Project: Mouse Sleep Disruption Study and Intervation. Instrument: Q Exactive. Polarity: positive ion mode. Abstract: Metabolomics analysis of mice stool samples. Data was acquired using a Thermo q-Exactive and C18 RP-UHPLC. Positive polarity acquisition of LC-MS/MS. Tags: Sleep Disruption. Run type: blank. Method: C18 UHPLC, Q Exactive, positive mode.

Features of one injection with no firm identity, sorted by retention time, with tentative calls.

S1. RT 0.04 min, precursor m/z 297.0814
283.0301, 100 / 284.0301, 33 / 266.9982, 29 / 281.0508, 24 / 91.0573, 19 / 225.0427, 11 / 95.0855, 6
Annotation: Probably not a sample metabolite as such: iron adduct ion, FeC10H25O4S+.

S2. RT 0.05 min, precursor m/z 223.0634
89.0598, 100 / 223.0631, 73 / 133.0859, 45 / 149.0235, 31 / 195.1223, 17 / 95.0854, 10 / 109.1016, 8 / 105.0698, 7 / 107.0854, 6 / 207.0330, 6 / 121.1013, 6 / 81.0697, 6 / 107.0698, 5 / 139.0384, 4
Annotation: Small ions: 105.0698 C8H9+, 95.0854 C7H11+, 89.0598 C4H9O2+. Often a marker: 89.0598 (polyethylene glycol unit); isomers are possible.

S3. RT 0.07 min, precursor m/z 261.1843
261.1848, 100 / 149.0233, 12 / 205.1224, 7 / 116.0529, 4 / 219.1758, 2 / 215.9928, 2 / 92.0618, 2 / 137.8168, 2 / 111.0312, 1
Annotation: Losses from the precursor: C4H8 to 205.1224. Composition C17H25O2+; not identified further. A better scan would help confirm this.

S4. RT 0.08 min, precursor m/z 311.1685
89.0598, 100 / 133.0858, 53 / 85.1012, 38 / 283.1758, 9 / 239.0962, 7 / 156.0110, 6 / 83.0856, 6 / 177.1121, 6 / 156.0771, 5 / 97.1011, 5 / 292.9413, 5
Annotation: Assigned ions: 133.0858 C6H13O3+, 89.0598 C4H9O2+, 85.1012 C6H13+. Tentatively O=COCCOCCOCCOCCOCCOCCO (C13H26O8, [M+H]+).
Ranked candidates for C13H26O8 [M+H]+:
O=COCCOCCOCCOCCOCCOCCO, p=0.55
other, p=0.45

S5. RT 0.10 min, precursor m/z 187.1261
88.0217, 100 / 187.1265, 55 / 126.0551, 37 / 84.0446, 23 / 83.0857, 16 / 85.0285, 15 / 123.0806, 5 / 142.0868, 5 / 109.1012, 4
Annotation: Likely formula C9H18N2S ([M+H]+, ion C9H19N2S+). A better scan would help confirm this.
Ranked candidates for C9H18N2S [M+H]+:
3-cyclohexyl-1,1-dimethylthiourea, CN(C)C(=S)NC1CCCCC1, p=0.23
3-butyl-2,3,6,7-tetrahydro-1,4-thiazepin-5-amine, CCCCC1CSCCC(N)=N1, p=0.04
other, p=0.73

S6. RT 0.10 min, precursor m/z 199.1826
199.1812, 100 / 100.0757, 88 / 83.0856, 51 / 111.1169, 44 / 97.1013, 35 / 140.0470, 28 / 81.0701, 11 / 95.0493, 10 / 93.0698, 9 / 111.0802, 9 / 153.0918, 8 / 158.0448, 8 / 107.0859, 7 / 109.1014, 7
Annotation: Small ions: 97.1013 C7H13+, 83.0856 C6H11+, 81.0701 C6H9+.

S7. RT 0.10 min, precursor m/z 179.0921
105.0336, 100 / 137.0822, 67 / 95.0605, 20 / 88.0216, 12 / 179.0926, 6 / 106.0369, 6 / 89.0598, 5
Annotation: Losses from the precursor: C2H2O to 137.0822. Best ion formula, uncertain: C8H11N4O+.

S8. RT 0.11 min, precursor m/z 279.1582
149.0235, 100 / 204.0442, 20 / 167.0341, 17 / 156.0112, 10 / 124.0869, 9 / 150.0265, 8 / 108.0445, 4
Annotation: Ranked ion formulas (unconfirmed): C16H23O4+ (49% of fragment height).

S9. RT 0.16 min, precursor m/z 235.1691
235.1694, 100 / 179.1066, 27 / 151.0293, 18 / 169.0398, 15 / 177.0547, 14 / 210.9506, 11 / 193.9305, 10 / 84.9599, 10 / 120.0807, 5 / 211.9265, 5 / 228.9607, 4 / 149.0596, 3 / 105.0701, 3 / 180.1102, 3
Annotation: Losses from the precursor: C4H8 to 179.1066. Small ions: 105.0701 C8H9+.

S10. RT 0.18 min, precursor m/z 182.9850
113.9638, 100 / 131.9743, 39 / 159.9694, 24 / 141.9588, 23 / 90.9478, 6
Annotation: Reads as inorganic or metal-containing ion.

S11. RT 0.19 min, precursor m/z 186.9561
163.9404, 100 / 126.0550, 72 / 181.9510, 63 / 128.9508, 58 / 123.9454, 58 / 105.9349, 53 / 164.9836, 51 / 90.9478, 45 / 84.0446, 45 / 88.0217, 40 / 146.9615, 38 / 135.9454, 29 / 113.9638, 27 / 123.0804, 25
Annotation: Reads as inorganic or metal-containing ion. A better scan would help confirm this.

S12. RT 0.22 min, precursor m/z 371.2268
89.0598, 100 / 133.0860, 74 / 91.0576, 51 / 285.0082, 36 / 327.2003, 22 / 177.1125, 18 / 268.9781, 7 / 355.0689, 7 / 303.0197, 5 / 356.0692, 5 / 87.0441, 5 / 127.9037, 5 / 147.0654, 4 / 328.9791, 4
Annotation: [M+H]+ of C16H34O9, probably Octaethylene glycol, OCCOCCOCCOCCOCCOCCOCCOCCO. Likely class: Organooxygen compounds.
Ranked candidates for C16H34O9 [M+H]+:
Octaethylene glycol, OCCOCCOCCOCCOCCOCCOCCOCCO, p=0.86
other, p=0.14

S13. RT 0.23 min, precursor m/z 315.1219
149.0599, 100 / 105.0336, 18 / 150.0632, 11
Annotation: [M+H]+ of C18H18O5, probably Diethylene glycol dibenzoate, O=C(OCCOCCOC(=O)c1ccccc1)c1ccccc1.
Ranked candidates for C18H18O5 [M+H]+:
Diethylene glycol dibenzoate, O=C(OCCOCCOC(=O)c1ccccc1)c1ccccc1, p=0.84
other, p=0.16

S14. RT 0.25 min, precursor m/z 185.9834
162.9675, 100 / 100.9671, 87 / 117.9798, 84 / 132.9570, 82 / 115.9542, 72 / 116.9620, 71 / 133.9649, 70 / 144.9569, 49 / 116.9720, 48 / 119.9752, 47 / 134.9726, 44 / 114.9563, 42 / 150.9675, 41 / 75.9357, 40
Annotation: Reads as inorganic or metal-containing ion.

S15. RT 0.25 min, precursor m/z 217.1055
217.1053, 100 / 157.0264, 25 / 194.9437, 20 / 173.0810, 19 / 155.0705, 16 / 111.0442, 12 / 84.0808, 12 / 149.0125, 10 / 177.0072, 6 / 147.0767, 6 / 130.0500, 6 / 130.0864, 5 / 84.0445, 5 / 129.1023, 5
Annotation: Best ion formula, uncertain: C9H14N4NaO+. A better scan would help confirm this.

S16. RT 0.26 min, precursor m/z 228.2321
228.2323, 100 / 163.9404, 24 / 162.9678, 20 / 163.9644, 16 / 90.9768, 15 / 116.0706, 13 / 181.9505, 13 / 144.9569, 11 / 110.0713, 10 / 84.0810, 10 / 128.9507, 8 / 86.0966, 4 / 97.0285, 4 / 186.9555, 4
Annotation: Best ion formula, uncertain: C14H30NO+. A better scan would help confirm this. Some main peaks are unassigned, so the spectrum may be mixed.

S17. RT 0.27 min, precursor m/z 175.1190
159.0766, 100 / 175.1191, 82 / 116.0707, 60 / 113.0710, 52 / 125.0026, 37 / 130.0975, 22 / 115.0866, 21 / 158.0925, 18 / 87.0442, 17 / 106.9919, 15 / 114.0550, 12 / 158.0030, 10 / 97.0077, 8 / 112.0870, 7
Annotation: Losses from the precursor: NH3 to 158.0925, CH3NO to 130.0975. Main product ions: 130.0975 C5H12N3O+, 116.0707 C5H10NO2+, 113.0710 C5H9N2O+. Composition C6H15N4O2+; not identified further.

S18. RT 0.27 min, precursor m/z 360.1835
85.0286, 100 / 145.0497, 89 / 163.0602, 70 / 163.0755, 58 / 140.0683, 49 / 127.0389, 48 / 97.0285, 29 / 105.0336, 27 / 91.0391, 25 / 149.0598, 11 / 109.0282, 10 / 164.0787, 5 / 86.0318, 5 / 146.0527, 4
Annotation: Small ions: 91.0391 C3H7O3+, 85.0286 C4H5O2+.

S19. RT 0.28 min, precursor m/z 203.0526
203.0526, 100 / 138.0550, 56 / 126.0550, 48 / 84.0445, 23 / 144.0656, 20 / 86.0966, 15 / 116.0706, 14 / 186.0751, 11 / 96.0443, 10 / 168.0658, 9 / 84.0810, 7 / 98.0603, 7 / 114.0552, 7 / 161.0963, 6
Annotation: Small ions: 84.0445 C4H6NO+. Often a marker: 84.0445 (glutamate or glutamine fragment); isomers are possible.

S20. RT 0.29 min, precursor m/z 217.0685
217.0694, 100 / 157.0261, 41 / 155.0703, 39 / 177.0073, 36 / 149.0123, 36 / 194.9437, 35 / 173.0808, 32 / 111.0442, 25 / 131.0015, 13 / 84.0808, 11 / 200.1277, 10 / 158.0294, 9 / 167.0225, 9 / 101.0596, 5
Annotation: Not annotated.

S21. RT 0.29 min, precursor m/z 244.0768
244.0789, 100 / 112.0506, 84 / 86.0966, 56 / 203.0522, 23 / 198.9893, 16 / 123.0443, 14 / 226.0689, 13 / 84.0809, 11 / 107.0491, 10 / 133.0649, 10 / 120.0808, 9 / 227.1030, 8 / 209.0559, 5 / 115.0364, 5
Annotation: Small ions: 120.0808 C8H10N+, 86.0966 C5H12N+, 84.0809 C5H10N+. Often a marker: 86.0966 (leucine or isoleucine immonium); isomers are possible.

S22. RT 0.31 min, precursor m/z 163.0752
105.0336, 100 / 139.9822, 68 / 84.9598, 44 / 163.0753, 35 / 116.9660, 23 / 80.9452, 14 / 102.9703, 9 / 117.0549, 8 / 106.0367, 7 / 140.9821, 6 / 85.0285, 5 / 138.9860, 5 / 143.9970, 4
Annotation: Composition C10H11O2+; not identified further. Possibly formed in the source. Some main peaks are unassigned, so the spectrum may be mixed.

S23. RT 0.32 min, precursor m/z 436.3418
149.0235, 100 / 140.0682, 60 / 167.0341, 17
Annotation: Peaks explained: 167.0341 C8H7O4+, 149.0235 C8H5O3+. Best ion formula, uncertain: C26H46NO4+. Likely class: Benzene and substituted derivatives.

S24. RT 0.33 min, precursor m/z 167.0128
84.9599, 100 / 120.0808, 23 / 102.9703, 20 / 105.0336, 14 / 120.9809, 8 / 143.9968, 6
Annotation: Probably not a sample metabolite as such: calcium adduct ion, CaC5H7N2O2+.

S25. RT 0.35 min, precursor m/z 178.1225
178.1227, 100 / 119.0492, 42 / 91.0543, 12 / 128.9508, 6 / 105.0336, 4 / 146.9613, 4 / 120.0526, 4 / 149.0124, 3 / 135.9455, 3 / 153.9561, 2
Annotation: Losses from the precursor: C3H9N to 119.0492. [M]+ of C11H16NO; a weak lead is trimethyl(phenacyl)azanium, C[N+](C)(C)CC(=O)c1ccccc1 or something close to it.
Ranked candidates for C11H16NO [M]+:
trimethyl(phenacyl)azanium, C[N+](C)(C)CC(=O)c1ccccc1, p=0.43
other, p=0.57

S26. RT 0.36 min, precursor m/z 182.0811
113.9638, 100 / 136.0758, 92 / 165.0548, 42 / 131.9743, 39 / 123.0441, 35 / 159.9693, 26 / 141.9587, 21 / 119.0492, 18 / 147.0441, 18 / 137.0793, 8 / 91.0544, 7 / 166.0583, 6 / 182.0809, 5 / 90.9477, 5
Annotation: Losses from the precursor: NH3 to 165.0548, H2O + NH3 to 147.0441, CH2O2 to 136.0758. Assigned ions: 165.0548 C9H9O3+, 147.0441 C9H7O2+, 136.0758 C8H10NO+, 123.0441 C7H7O2+, 119.0492 C8H7O+, 91.0544 C7H7+. Composition C9H12NO3+; not identified further. Likely class: Carboxylic acids and derivatives.

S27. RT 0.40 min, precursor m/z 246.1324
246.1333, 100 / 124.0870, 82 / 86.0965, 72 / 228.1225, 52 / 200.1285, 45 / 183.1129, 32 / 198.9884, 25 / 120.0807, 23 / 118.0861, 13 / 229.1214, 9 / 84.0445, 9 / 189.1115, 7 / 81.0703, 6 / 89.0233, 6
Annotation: Losses from the precursor: H2O to 228.1225. Fragment formulas: 228.1225 C11H18NO4+, 200.1285 C10H18NO3+, 120.0807 C8H10N+, 118.0861 C5H12NO2+, 86.0965 C5H12N+, 84.0445 C4H6NO+. Best ion formula, uncertain: C11H20NO5+.

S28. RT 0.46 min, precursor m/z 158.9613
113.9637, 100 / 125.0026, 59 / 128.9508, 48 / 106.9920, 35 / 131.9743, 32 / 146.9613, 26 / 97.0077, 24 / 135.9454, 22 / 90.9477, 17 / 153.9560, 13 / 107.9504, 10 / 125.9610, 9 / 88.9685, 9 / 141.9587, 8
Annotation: Reads as inorganic or metal-containing ion.

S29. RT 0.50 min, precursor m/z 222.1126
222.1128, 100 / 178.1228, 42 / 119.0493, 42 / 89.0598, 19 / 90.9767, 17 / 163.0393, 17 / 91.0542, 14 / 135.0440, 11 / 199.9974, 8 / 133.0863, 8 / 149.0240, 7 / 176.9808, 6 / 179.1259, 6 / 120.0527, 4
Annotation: Losses from the precursor: CO2 to 178.1228, C3H9N to 163.0393. Best ion formula, uncertain: C12H16NO3+.
